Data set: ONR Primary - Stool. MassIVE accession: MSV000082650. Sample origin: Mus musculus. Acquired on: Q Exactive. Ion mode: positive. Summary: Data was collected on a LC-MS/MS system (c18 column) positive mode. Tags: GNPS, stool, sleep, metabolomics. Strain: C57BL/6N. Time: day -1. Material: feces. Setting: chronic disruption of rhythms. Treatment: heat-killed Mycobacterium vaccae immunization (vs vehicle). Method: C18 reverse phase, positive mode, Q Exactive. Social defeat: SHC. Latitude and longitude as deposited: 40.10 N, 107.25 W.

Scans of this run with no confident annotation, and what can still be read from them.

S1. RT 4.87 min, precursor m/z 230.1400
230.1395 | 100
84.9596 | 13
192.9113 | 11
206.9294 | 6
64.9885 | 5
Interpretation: Tentative composition C12H16N5+. A better scan would help confirm this.

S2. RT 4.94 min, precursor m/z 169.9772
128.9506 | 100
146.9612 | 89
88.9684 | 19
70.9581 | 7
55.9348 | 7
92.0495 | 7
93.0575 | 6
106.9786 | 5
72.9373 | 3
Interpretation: Reads as inorganic or metal-containing ion. Estimated probability 0.80.

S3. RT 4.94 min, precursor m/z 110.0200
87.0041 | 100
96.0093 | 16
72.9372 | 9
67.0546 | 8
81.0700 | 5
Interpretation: Probably not a sample metabolite as such: magnesium adduct ion, MgC2H4N3O+. A better scan would help confirm this. Estimated probability 0.90.

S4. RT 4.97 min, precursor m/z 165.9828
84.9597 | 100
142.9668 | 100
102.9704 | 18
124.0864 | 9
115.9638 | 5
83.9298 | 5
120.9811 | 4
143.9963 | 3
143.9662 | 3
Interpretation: Reads as inorganic or metal-containing ion. Estimated probability 0.80.

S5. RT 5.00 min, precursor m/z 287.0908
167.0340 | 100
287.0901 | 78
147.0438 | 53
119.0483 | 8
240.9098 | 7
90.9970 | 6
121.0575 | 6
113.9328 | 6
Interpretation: Tentatively Sakuranetin, COc1cc(O)c2c(c1)OC(c1ccc(O)cc1)CC2=O (C16H14O5, [M+H]+). Likely class: Flavonoids. Estimated probability 0.52.
Possible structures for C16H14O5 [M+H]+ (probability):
Sakuranetin, COc1cc(O)c2c(c1)OC(c1ccc(O)cc1)CC2=O, p=0.52
not listed, p=0.48

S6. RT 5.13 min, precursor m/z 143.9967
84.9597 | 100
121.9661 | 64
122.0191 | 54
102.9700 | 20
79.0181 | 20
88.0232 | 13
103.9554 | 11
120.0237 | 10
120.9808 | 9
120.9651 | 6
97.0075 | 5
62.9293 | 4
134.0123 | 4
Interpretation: Reads as inorganic or metal-containing ion. Estimated probability 0.80.

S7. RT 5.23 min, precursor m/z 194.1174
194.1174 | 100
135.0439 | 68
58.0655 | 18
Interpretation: Tentatively (4-carboxyphenyl)methyl-trimethylazanium, C[N+](C)(C)Cc1ccc(C(=O)O)cc1 (C11H16NO2, [M]+). Estimated probability 0.58.
Possible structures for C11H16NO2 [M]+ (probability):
(4-carboxyphenyl)methyl-trimethylazanium, C[N+](C)(C)Cc1ccc(C(=O)O)cc1, p=0.58
(3-carboxyphenyl)methyl-trimethylazanium, C[N+](C)(C)Cc1cccc(C(=O)O)c1, p=0.06
not listed, p=0.36

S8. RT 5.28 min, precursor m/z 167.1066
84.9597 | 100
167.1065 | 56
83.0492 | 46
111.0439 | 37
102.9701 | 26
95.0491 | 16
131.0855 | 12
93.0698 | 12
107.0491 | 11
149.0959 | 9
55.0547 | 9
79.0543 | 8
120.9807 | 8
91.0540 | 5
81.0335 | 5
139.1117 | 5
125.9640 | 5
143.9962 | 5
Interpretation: Ion C10H15O2+, likely [M+H]+ of C10H14O2; structure open. Estimated probability 0.76.
Possible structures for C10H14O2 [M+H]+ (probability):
5-pentylfuran-3-carbaldehyde, CCCCCc1cc(C=O)co1, p=0.07
3-Hydroxy-5-isopropenyl-2-methyl-2-cyclohexen-1-one, C=C(C)C1CC(=O)C(C)=C(O)C1, p=0.03
not listed, p=0.90

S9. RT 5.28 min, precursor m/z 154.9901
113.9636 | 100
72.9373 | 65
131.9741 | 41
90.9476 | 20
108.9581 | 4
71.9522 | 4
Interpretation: Reads as inorganic or metal-containing ion. Estimated probability 0.80.

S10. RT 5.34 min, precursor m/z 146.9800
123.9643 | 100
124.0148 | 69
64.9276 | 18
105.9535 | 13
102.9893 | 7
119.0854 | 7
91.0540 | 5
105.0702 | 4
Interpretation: Reads as inorganic or metal-containing ion. A better scan would help confirm this. Estimated probability 0.68.

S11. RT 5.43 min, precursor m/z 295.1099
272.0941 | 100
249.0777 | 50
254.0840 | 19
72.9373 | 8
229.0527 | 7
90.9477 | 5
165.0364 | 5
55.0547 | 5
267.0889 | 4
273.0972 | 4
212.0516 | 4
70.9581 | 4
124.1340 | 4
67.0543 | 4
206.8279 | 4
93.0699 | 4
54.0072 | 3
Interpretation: Probably not a sample metabolite as such: iron adduct ion, FeC13H23N2O2+. Estimated probability 0.70.

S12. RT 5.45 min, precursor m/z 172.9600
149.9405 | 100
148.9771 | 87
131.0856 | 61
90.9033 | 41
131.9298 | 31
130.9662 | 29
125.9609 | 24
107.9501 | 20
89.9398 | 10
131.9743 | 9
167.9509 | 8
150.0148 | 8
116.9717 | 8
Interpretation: Reads as inorganic or metal-containing ion. Estimated probability 0.80.

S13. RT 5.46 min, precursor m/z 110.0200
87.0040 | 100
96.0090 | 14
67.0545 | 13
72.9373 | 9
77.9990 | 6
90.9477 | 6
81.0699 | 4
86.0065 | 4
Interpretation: Probably not a sample metabolite as such: magnesium adduct ion, MgC2H4N3O+. A better scan would help confirm this. Estimated probability 0.90.

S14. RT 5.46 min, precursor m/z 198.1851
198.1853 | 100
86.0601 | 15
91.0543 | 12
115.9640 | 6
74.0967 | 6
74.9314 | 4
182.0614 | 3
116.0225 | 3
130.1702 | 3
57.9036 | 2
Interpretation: Ion C12H24NO+, likely [M+H]+ of C12H23NO; structure open. Estimated probability 0.70.

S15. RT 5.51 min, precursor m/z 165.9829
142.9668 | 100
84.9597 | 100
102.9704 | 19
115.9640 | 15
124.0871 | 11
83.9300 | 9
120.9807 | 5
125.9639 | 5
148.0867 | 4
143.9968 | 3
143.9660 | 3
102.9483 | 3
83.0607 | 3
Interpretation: Reads as inorganic or metal-containing ion. Estimated probability 0.80.
